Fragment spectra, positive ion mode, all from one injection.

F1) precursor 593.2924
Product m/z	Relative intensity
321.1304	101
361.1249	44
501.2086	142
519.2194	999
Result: Not annotated. It comes off at 8.1 min.

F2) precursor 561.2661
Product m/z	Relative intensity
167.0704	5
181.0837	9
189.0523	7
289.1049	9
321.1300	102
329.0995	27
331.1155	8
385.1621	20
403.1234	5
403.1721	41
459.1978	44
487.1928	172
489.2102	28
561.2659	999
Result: Likely formula C28H42O10 ([M+Na]+, ion C28H42NaO10+). (p = 0.72). It comes off at 8.1 min.
Fragment ions: m/z 561.2659 C28H42NaO10+ (precursor); m/z 487.1928 C24H32NaO9+ (C4H10O lost); m/z 459.1978 C23H32NaO8+; m/z 403.1721 C20H28NaO7+; m/z 385.1621 C20H26NaO6+; m/z 331.1155 C16H20NaO6+; m/z 329.0995 C16H18NaO6+; m/z 321.1300 C15H22NaO6+; m/z 289.1049 C14H18NaO5+; m/z 189.0523 C9H10NaO3+; m/z 181.0837 C8H14NaO3+

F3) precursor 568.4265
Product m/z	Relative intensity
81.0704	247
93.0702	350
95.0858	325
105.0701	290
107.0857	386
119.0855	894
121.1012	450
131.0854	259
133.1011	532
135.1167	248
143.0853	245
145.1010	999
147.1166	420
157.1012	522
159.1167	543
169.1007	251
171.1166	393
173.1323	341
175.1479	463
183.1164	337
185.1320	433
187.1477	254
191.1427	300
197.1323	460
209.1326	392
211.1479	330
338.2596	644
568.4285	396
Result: Fragments with one fitting formula: 173.1323 C13H17+, 171.1166 C13H15+, 169.1007 C13H13+, 159.1167 C12H15+, 157.1012 C12H13+, 147.1166 C11H15+, 145.1010 C11H13+, 143.0853 C11H11+, 135.1167 C10H15+, 133.1011 C10H13+, 131.0854 C10H11+, 121.1012 C9H13+, 119.0855 C9H11+, 107.0857 C8H11+, 105.0701 C8H9+, 95.0858 C7H11+, 93.0702 C7H9+, 81.0704 C6H9+. Candidate ion formulas, none certain: C36H59NO2P+ (100% of fragment height). It comes off at 8.2 min.

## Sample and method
Source: Olea europaea
MS platform: Orbitrap Fusion
Study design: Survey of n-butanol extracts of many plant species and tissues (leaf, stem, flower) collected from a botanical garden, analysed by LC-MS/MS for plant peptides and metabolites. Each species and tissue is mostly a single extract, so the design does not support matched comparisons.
Material: stem
Setting: botanical garden, adult live plants
Study: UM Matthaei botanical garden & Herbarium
